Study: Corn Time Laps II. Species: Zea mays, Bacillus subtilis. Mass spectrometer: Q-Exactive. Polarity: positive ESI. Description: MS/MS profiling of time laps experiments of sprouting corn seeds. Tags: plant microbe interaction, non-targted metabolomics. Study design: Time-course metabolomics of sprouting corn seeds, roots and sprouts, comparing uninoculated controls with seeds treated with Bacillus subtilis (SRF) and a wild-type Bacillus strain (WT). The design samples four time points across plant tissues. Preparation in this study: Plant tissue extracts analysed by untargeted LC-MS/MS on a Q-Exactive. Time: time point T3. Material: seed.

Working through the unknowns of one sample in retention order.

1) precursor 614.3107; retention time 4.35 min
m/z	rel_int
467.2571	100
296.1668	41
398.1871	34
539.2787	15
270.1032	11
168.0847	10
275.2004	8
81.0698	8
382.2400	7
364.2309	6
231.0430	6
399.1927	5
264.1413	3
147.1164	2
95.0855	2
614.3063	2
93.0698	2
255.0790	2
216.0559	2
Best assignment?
Ion formula probably C29H48N3O9S+. This ion alone may not settle the call. Confidence 0.67.
Annotated peaks: 81.0698 C6H9+; 168.0847 C9H14NS+; 270.1032 C18H12N3+; 275.2004 C18H27O2+; 296.1668 C16H26NO2S+; 539.2787 C27H43N2O7S+ (loss of C2H5NO2); 614.3063 C29H48N3O9S+ (precursor)

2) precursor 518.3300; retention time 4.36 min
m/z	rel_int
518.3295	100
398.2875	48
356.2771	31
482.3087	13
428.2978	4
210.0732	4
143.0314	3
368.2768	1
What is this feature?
C24H49NNaO9+; most likely C24H49NO9 as [M+Na]+. No structure assigned. This ion alone may not settle the call. Confidence 0.75.
Annotated peaks: 143.0314 C4H8NaO4+; 356.2771 C18H39NNaO4+ (loss of C6H10O5); 518.3295 C24H49NNaO9+ (precursor)

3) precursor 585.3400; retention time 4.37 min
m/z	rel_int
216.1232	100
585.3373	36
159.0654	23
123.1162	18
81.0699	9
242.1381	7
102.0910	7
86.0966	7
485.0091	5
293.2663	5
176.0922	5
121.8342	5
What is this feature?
Ion formula probably C29H49N2O10+. Confidence 0.58.
Annotated peaks: 81.0699 C6H9+; 86.0966 C5H12N+; 102.0910 C5H12NO+; 123.1162 C9H15+; 159.0654 C7H11O4+; 176.0922 C7H14NO4+; 216.1232 C10H18NO4+; 242.1381 C12H20NO4+; 585.3373 C29H49N2O10+ (precursor)

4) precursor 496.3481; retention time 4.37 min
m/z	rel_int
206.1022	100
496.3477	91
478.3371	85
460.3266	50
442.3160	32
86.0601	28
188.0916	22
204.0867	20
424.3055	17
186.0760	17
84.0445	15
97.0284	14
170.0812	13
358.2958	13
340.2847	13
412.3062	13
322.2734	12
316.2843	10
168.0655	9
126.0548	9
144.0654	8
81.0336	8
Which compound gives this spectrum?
C24H50NO9+; most likely C24H49NO9 as [M+H]+. No structure assigned. Confidence 0.81.
Annotated peaks: 81.0336 C5H5O+; 84.0445 C4H6NO+; 86.0601 C4H8NO+; 97.0284 C5H5O2+; 126.0548 C6H8NO2+; 144.0654 C6H10NO3+; 168.0655 C8H10NO3+; 170.0812 C8H12NO3+; 186.0760 C8H12NO4+; 188.0916 C8H14NO4+; 204.0867 C8H14NO5+; 206.1022 C8H16NO5+; 316.2843 C18H38NO3+ (loss of C6H12O6); 358.2958 C20H40NO4+ (loss of C4H10O5); 412.3062 C23H42NO5+ (loss of CH8O4); 424.3055 C24H42NO5+ (loss of H8O4); 442.3160 C24H44NO6+ (loss of 3 H2O); 460.3266 C24H46NO7+ (loss of 2 H2O); 478.3371 C24H48NO8+ (loss of H2O); 496.3477 C24H50NO9+ (precursor)

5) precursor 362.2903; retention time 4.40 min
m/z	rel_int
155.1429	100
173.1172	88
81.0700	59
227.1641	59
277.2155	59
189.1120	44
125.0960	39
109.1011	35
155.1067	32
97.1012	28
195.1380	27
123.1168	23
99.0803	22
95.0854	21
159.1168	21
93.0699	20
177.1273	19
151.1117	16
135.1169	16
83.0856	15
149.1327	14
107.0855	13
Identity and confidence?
A weak lead: FA 19:1;O3, C19H36O5, [M+NH4]+. Confidence 0.69.
Annotated peaks: 81.0700 C6H9+; 83.0856 C6H11+; 93.0699 C7H9+; 95.0854 C7H11+; 97.1012 C7H13+; 99.0803 C6H11O+; 107.0855 C8H11+; 109.1011 C8H13+; 123.1168 C9H15+; 125.0960 C8H13O+; 135.1169 C10H15+; 149.1327 C11H17+; 151.1117 C10H15O+; 155.1067 C9H15O2+; 155.1429 C10H19O+; 159.1168 C12H15+; 173.1172 C9H17O3+ (loss of C10H23NO2); 177.1273 C12H17O+ (loss of C7H23NO4); 189.1120 C9H17O4+ (loss of C10H23NO); 195.1380 C12H19O2+ (loss of C7H21NO3); 277.2155 C18H29O2+ (loss of CH11NO3)

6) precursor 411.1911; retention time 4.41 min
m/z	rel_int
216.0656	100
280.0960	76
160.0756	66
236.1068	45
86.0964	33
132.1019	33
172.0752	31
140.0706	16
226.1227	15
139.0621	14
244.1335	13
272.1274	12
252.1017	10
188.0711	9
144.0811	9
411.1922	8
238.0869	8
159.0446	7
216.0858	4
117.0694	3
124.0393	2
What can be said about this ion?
C23H27N2O5+; most likely C23H26N2O5 as [M+H]+. No structure assigned. Likely class: Carboxylic acids and derivatives. Confidence 0.89.
Annotated peaks: 86.0964 C5H12N+; 132.1019 C6H14NO2+; 139.0621 C7H9NO2+•; 140.0706 C7H10NO2+; 144.0811 C10H10N+; 159.0446 C10H7O2+; 160.0756 C10H10NO+; 172.0752 C11H10NO+; 188.0711 C11H10NO2+; 216.0656 C12H10NO3+ (loss of C11H17NO2); 216.0858 C9H14NO5+ (loss of C14H13N); 226.1227 C15H16NO+ (loss of C8H11NO4); 236.1068 C16H14NO+ (loss of C7H13NO4); 238.0869 C15H12NO2+ (loss of C8H15NO3); 244.1335 C15H18NO2+ (loss of C8H9NO3); 252.1017 C16H14NO2+ (loss of C7H13NO3); 272.1274 C16H18NO3+ (loss of C7H9NO2); 280.0960 C17H14NO3+ (loss of C6H13NO2); 411.1922 C23H27N2O5+ (precursor)

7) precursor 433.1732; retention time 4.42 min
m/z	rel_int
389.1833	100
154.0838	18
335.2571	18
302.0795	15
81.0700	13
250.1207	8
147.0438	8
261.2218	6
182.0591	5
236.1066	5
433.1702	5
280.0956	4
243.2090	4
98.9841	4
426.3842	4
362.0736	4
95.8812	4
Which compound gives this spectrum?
C23H26N2NaO5+; most likely C23H26N2O5 as [M+Na]+. No structure assigned. Confidence 0.85.
Annotated peaks: 81.0700 C6H9+; 147.0438 C9H7O2+; 154.0838 C6H13NNaO2+; 182.0591 C12H8NO+; 236.1066 C16H14NO+ (loss of C7H12NNaO4); 250.1207 C15H17NNaO+ (loss of C8H9NO4); 302.0795 C17H13NNaO3+ (loss of C6H13NO2); 389.1833 C22H26N2NaO3+ (loss of CO2); 433.1702 C23H26N2NaO5+ (precursor)

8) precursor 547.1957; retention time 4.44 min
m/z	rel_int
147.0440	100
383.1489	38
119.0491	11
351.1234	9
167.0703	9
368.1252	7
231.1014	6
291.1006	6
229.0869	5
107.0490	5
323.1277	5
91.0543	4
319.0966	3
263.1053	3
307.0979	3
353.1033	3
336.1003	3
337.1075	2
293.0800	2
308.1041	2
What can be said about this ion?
C31H31O9+; most likely C31H30O9 as [M+H]+. No structure assigned. Confidence 0.74.
Annotated peaks: 107.0490 C7H7O+; 119.0491 C8H7O+; 147.0440 C9H7O2+; 167.0703 C9H11O3+; 229.0869 C14H13O3+; 231.1014 C14H15O3+; 291.1006 C19H15O3+; 323.1277 C20H19O4+; 351.1234 C21H19O5+ (loss of C10H12O4); 383.1489 C22H23O6+ (loss of C9H8O3)

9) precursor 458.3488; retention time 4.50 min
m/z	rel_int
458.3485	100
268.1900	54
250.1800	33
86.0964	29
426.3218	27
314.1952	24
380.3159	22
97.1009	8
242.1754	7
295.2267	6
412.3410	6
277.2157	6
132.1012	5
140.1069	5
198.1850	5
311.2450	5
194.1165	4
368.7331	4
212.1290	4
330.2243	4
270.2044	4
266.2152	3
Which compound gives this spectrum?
Formula candidates: C25H48NO6+ (score 0.78, explains 90%). The first would be C25H47NO6 as [M+H]+. Assuming C25H48NO6+: peaks explained: 426.3218 C24H44NO5+, 412.3410 C24H46NO4+, 380.3159 C23H42NO3+, 314.1952 C16H28NO5+, 295.2267 C18H31O3+, 270.2044 C15H28NO3+, 268.1900 C15H26NO3+, 250.1800 C15H24NO2+, 242.1754 C13H24NO3+, 212.1290 C11H18NO3+, 198.1850 C12H24NO+, 194.1165 C11H16NO2+, 140.1069 C8H14NO+, 132.1012 C6H14NO2+, 97.1009 C7H13+, 86.0964 C5H12N+. Losses from the precursor: CH4O to 426.3218.

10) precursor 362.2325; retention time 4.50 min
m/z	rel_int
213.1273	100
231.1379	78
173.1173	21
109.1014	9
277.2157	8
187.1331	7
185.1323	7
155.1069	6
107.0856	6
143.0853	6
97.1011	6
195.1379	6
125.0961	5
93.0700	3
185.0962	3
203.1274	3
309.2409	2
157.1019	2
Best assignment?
Ion formula probably C21H32NO4+. Confidence 0.51.
Annotated peaks: 97.1011 C7H13+; 107.0856 C8H11+; 109.1014 C8H13+; 125.0961 C8H13O+; 143.0853 C11H11+; 155.1069 C9H15O2+; 173.1173 C9H17O3+ (loss of C12H15NO); 185.1323 C14H17+ (loss of C7H15NO4); 187.1331 C10H19O3+ (loss of C11H13NO); 195.1379 C12H19O2+ (loss of C9H13NO2); 213.1273 C15H17O+ (loss of C6H15NO3); 231.1379 C15H19O2+ (loss of C6H13NO2); 277.2157 C18H29O2+ (loss of C3H3NO2)

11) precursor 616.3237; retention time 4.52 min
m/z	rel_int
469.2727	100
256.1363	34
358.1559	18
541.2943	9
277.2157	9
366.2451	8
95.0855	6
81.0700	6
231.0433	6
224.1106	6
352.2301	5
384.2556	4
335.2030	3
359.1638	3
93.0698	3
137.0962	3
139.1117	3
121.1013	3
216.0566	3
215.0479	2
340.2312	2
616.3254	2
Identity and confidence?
Ion formula probably C29H50N3O9S+. This scan alone may not settle the call. Confidence 0.68.
Annotated peaks: 81.0700 C6H9+; 95.0855 C7H11+; 224.1106 C12H18NOS+; 256.1363 C13H22NO2S+; 277.2157 C18H29O2+; 352.2301 C20H34NO2S+; 358.1559 C16H26N2O5S+•; 366.2451 C21H36NO2S+; 541.2943 C27H45N2O7S+ (loss of C2H5NO2); 616.3254 C29H50N3O9S+ (precursor)

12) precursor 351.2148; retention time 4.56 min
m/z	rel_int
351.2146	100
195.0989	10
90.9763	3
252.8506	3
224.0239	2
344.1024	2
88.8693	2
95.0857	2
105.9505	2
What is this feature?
Ion formula probably C20H31O5+. This scan alone may not settle the call.

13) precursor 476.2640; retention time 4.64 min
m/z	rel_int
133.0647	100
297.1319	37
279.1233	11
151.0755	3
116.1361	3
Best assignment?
Ion formula probably C26H38NO7+. Confidence 0.52.
Annotated peaks: 133.0647 C9H9O+; 279.1233 C15H19O5+ (loss of C11H19NO2); 297.1319 C15H21O6+ (loss of C11H17NO)

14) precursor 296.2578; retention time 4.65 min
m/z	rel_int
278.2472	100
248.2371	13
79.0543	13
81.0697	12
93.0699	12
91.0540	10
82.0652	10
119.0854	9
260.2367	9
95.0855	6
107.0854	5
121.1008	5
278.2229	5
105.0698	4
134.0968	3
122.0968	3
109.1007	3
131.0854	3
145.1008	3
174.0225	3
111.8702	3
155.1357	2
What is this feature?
C18H34NO2+; most likely C18H33NO2 as [M+H]+. No structure assigned. Confidence 0.97.
Annotated peaks: 79.0543 C6H7+; 81.0697 C6H9+; 82.0652 C5H8N+; 91.0540 C7H7+; 93.0699 C7H9+; 95.0855 C7H11+; 107.0854 C8H11+ (loss of C10H23NO2); 119.0854 C9H11+ (loss of C9H23NO2); 121.1008 C9H13+ (loss of C9H21NO2); 248.2371 C17H30N+ (loss of CH4O2); 260.2367 C18H30N+ (loss of 2 H2O); 278.2472 C18H32NO+ (loss of H2O)

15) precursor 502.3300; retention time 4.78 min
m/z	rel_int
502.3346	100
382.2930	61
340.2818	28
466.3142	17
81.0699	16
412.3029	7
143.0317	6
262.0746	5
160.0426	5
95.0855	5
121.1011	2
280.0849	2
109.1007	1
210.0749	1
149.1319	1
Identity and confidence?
C24H49NNaO8+; most likely C24H49NO8 as [M+Na]+. No structure assigned. This ion alone may not settle the call. Confidence 0.78.
Annotated peaks: 81.0699 C6H9+; 95.0855 C7H11+; 143.0317 C4H8NaO4+; 340.2818 C18H39NNaO3+ (loss of C6H10O5); 502.3346 C24H49NNaO8+ (precursor)

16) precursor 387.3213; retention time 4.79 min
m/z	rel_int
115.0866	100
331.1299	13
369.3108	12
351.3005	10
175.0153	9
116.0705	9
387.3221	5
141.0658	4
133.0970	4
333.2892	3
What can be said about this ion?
Tentatively 3-hydroxyhexadecanoyl ornithine, CCCCCCCCCCCCCC(O)CC(=O)NC(CCCN)C(=O)O or a related isomer (C21H42N2O4, [M+H]+). Likely class: Carboxylic acids and derivatives. Confidence 0.54.
Ranked candidates for C21H42N2O4 [M+H]+: 3-hydroxyhexadecanoyl ornithine, CCCCCCCCCCCCCC(O)CC(=O)NC(CCCN)C(=O)O, p=54%; other, p=46%
Annotated peaks: 115.0866 C5H11N2O+; 116.0705 C5H10NO2+; 351.3005 C21H39N2O2+ (loss of 2 H2O); 369.3108 C21H41N2O3+ (loss of H2O); 387.3221 C21H43N2O4+ (precursor)

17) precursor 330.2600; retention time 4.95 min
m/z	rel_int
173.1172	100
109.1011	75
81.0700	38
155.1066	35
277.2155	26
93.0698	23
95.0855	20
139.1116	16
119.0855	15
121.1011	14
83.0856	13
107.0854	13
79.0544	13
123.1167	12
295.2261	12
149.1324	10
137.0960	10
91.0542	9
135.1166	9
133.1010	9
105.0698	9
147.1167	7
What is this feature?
Small ions: 123.1167 C9H15+, 121.1011 C9H13+, 119.0855 C9H11+, 109.1011 C8H13+, 107.0854 C8H11+, 105.0698 C8H9+, 95.0855 C7H11+, 93.0698 C7H9+, 91.0542 C7H7+, 83.0856 C6H11+, 81.0700 C6H9+, 79.0544 C6H7+.

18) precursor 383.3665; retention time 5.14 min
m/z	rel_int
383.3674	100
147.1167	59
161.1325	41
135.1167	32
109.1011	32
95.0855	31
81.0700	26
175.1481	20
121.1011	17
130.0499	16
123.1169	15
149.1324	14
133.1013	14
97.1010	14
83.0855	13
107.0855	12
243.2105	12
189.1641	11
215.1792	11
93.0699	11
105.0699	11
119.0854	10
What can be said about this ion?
The ion is C28H47+. Likely class: Steroids and steroid derivatives. Confidence 1.00.
Ranked candidates: Campesterol, CC(C)C(C)CCC(C)C1CCC2C3CC=C4CC(O)CCC4(C)C3CCC12C as [M+H-H2O]+, p=30%; 6alpha-hydroxycampestanol, CC(C)C(C)CCC(C)C1CCC2C3CC(O)C4CC(O)CCC4(C)C3CCC12C as [M+H-2H2O]+, p=4%; other, p=66%
Annotated peaks: 81.0700 C6H9+; 83.0855 C6H11+; 93.0699 C7H9+; 95.0855 C7H11+; 97.1010 C7H13+; 105.0699 C8H9+; 107.0855 C8H11+; 109.1011 C8H13+; 119.0854 C9H11+; 121.1011 C9H13+; 123.1169 C9H15+; 133.1013 C10H13+; 135.1167 C10H15+; 147.1167 C11H15+; 149.1324 C11H17+; 161.1325 C12H17+; 175.1481 C13H19+; 189.1641 C14H21+ (loss of C14H26); 215.1792 C16H23+ (loss of C12H24); 243.2105 C18H27+ (loss of C10H20); 383.3674 C28H47+ (precursor)

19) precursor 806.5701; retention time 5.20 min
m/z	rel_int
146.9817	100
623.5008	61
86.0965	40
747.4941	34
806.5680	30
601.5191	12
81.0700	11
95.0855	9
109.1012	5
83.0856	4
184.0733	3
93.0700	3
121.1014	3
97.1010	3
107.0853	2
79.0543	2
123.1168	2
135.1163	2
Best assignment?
C44H82NNaO8P+; most likely C44H82NO8P as [M+Na]+. No structure assigned. Likely class: Glycerophospholipids. Confidence 0.83.
Annotated peaks: 81.0700 C6H9+; 86.0965 C5H12N+; 95.0855 C7H11+; 109.1012 C8H13+; 146.9817 C2H5NaO4P+; 747.4941 C41H73NaO8P+ (loss of C3H9N); 806.5680 C44H82NNaO8P+ (precursor)

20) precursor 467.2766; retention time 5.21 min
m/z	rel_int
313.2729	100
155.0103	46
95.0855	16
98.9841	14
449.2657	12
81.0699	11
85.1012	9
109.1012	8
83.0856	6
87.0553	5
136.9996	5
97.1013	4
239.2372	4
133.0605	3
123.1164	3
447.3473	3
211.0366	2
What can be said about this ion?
Ion formula probably C22H44O8P+. Confidence 0.68.
Annotated peaks: 81.0699 C6H9+; 83.0856 C6H11+; 85.1012 C6H13+; 95.0855 C7H11+; 98.9841 H4O4P+; 109.1012 C8H13+; 136.9996 C3H6O4P+; 155.0103 C3H8O5P+; 313.2729 C19H37O3+ (loss of C3H7O5P); 449.2657 C22H42O7P+ (loss of H2O)

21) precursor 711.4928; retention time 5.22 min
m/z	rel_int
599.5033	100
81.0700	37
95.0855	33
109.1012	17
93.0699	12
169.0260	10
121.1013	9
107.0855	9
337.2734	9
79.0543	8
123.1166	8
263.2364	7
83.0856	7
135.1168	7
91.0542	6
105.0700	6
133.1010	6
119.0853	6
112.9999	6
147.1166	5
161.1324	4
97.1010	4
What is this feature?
Tentatively CCCCCC=CCC=CCCCCCCCC(=O)OCC(COP(=O)(O)OC)OC(=O)CCCCCCCC=CCC=CCCCCC or a related isomer (C40H71O8P, [M+H]+). Likely class: Glycerophospholipids. Confidence 0.57.
Ranked candidates for C40H71O8P [M+H]+: CCCCCC=CCC=CCCCCCCCC(=O)OCC(COP(=O)(O)OC)OC(=O)CCCCCCCC=CCC=CCCCCC, p=57%; other, p=43%
Annotated peaks: 79.0543 C6H7+; 81.0700 C6H9+; 83.0856 C6H11+; 91.0542 C7H7+; 93.0699 C7H9+; 95.0855 C7H11+; 97.1010 C7H13+; 105.0700 C8H9+; 107.0855 C8H11+; 109.1012 C8H13+; 112.9999 CH6O4P+; 119.0853 C9H11+; 121.1013 C9H13+; 123.1166 C9H15+; 133.1010 C10H13+; 135.1168 C10H15+; 147.1166 C11H15+; 161.1324 C12H17+; 169.0260 C4H10O5P+; 263.2364 C18H31O+; 337.2734 C21H37O3+; 599.5033 C39H67O4+ (loss of CH5O4P)

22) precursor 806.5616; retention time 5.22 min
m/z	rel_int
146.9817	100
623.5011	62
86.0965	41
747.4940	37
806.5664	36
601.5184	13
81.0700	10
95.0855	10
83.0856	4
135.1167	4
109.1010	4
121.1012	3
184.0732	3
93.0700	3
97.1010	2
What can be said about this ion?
C44H82NNaO8P+; most likely C44H82NO8P as [M+Na]+. No structure assigned. Likely class: Glycerophospholipids. Confidence 0.83.
Annotated peaks: 81.0700 C6H9+; 83.0856 C6H11+; 86.0965 C5H12N+; 95.0855 C7H11+; 146.9817 C2H5NaO4P+; 747.4940 C41H73NaO8P+ (loss of C3H9N); 806.5664 C44H82NNaO8P+ (precursor)
